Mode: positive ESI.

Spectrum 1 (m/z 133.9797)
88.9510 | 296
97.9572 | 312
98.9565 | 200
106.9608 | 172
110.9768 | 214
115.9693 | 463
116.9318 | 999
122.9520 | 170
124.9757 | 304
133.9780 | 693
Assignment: Likely inorganic or metal-containing ion. RT = 2.1 min

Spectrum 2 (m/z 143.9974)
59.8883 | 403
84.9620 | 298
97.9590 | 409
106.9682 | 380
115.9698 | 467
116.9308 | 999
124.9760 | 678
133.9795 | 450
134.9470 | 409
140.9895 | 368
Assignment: Likely inorganic or metal-containing ion. RT = 2.1 min

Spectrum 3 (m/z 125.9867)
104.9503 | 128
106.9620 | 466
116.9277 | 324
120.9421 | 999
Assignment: Likely inorganic or metal-containing ion. RT = 2.2 min

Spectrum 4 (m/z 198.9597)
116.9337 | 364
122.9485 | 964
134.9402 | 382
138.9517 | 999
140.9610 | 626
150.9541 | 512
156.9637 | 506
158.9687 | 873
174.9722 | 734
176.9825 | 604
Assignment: Likely inorganic or metal-containing ion. RT = 2.2 min

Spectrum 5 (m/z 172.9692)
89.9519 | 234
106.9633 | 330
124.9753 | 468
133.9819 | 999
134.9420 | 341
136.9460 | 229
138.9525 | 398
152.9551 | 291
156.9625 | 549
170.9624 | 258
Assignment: Likely inorganic or metal-containing ion. RT = 2.2 min

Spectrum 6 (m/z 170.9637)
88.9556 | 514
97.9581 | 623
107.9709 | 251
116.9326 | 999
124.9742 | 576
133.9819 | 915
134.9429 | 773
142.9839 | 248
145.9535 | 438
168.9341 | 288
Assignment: Likely inorganic or metal-containing ion. RT = 2.2 min

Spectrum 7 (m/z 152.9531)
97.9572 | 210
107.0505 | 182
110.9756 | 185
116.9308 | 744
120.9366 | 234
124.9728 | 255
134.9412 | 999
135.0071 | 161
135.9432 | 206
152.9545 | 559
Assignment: Likely inorganic or metal-containing ion. RT = 2.2 min

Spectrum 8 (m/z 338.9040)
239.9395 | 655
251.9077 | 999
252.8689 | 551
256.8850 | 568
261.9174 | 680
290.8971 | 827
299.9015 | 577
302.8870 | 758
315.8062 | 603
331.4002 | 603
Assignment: Likely inorganic or metal-containing ion. RT = 2.2 min

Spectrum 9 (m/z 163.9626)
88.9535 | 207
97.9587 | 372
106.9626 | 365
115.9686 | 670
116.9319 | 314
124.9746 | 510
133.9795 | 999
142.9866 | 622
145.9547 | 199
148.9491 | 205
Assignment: Likely inorganic or metal-containing ion. RT = 2.3 min

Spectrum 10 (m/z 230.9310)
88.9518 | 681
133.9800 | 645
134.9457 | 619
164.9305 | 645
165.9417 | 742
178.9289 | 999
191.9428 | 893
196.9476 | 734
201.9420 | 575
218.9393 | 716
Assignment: Likely inorganic or metal-containing ion. RT = 2.3 min

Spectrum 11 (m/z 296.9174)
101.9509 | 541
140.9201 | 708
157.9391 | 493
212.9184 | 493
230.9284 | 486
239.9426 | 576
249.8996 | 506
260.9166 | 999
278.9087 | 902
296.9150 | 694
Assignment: Likely inorganic or metal-containing ion. RT = 2.3 min

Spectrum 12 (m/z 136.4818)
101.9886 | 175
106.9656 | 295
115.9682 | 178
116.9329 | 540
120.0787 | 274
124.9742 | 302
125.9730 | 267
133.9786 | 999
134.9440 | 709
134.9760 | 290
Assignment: Likely inorganic or metal-containing ion. RT = 2.3 min

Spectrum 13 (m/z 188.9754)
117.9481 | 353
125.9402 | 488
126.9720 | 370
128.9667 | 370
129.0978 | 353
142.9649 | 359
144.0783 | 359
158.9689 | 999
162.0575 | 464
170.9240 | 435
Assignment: Likely inorganic or metal-containing ion. RT = 2.3 min

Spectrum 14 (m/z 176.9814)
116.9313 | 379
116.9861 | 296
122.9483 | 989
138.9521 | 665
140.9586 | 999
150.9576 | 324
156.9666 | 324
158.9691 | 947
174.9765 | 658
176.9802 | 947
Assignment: Likely inorganic or metal-containing ion. RT = 2.3 min

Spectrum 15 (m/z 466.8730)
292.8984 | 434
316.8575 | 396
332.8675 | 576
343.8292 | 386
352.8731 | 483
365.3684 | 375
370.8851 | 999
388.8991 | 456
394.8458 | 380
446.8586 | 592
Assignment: Likely inorganic or metal-containing ion. RT = 2.4 min

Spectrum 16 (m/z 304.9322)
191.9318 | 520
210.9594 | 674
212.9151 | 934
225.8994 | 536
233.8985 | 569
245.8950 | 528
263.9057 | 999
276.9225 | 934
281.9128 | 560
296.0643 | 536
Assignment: Likely inorganic or metal-containing ion. RT = 2.4 min

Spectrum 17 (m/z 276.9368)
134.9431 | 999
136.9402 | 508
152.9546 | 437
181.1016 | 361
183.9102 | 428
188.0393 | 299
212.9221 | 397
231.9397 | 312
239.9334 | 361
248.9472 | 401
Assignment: Likely inorganic or metal-containing ion. RT = 2.4 min

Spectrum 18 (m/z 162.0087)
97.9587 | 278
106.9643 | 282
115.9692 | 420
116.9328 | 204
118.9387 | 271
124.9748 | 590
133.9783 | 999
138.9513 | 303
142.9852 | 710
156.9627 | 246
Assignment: Likely inorganic or metal-containing ion. RT = 2.5 min

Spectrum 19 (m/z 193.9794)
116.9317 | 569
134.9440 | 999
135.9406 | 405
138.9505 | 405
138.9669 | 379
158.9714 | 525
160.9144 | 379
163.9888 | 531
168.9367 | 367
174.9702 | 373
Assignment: Likely inorganic or metal-containing ion. RT = 2.5 min

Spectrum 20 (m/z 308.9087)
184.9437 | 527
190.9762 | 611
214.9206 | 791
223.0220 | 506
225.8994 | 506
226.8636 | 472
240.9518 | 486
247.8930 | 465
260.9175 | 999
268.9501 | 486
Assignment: Likely inorganic or metal-containing ion. RT = 2.5 min

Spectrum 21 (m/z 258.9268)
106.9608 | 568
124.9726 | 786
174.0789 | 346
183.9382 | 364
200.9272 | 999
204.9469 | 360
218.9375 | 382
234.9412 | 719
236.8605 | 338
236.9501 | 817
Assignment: Likely inorganic or metal-containing ion. RT = 2.5 min

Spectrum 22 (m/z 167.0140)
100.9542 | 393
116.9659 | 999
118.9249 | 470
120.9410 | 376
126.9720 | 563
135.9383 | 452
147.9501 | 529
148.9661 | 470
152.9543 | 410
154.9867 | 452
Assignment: Likely inorganic or metal-containing ion. RT = 2.5 min

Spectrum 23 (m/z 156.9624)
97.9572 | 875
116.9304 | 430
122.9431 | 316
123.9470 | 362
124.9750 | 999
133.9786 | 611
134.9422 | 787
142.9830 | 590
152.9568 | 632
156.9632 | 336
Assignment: Likely inorganic or metal-containing ion. RT = 2.5 min

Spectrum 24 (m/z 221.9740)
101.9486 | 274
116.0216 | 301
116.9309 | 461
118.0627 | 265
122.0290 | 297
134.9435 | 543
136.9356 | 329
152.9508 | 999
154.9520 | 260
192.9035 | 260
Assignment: Likely inorganic or metal-containing ion. RT = 2.5 min

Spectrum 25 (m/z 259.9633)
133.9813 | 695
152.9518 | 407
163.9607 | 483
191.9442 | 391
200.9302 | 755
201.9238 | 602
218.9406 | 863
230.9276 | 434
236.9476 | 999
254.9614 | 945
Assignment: Likely inorganic or metal-containing ion. RT = 2.5 min

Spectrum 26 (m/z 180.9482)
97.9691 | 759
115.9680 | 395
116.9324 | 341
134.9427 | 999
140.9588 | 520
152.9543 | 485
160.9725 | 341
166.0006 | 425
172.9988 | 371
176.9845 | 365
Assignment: Likely inorganic or metal-containing ion. RT = 2.6 min

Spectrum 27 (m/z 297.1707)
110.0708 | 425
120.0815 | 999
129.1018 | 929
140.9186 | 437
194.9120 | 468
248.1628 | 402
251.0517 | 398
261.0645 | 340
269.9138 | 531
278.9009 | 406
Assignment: Formula: undetermined. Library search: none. RT = 2.6 min

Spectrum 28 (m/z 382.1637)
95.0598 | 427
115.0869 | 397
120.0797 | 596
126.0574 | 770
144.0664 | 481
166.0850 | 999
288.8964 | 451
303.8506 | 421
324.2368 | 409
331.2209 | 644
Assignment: Ion formula probably C17H24N3O7+. Some main peaks are unassigned, so the spectrum may be mixed. RT = 2.6 min

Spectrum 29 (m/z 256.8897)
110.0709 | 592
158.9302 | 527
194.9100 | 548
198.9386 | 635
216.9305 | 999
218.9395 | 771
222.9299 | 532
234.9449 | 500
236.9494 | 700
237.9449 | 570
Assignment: Likely inorganic or metal-containing ion. RT = 2.6 min

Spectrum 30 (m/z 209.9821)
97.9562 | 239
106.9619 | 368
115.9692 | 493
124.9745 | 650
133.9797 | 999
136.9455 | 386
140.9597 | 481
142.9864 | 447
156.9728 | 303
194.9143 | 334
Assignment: Likely inorganic or metal-containing ion. RT = 2.7 min

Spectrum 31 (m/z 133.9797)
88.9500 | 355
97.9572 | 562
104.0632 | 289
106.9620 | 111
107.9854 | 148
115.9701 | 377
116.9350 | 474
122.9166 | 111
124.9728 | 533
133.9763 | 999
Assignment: Likely inorganic or metal-containing ion. RT = 2.7 min

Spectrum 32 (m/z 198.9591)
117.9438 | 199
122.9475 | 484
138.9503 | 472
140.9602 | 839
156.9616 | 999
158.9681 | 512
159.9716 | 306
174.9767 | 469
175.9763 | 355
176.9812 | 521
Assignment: Likely inorganic or metal-containing ion. RT = 2.7 min

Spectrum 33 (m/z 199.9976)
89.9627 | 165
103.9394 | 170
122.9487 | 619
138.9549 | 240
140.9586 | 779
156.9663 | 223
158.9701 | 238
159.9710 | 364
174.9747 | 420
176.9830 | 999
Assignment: Likely inorganic or metal-containing ion. RT = 2.7 min

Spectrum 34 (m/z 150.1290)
106.0705 | 176
107.0732 | 236 C7H9N+•
110.0572 | 185
120.0815 | 255 C8H10N+ (C2H6 lost)
121.0877 | 193
134.0962 | 879 C9H12N+ (CH4 lost)
134.9417 | 337
135.1052 | 999 C9H13N+•
135.1274 | 163
136.1105 | 310
Assignment: Composition C10H16N+; not identified further. This scan alone may not settle the call. RT = 2.7 min

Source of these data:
Organism or sample type: Homo sapiens
Instrument: maXis
Preparation in this study: Mucus samples analysed by UPLC-MS/MS on a maXis QTOF instrument.
Run details: material: sinus mucus
Title: CF sinusitis samples
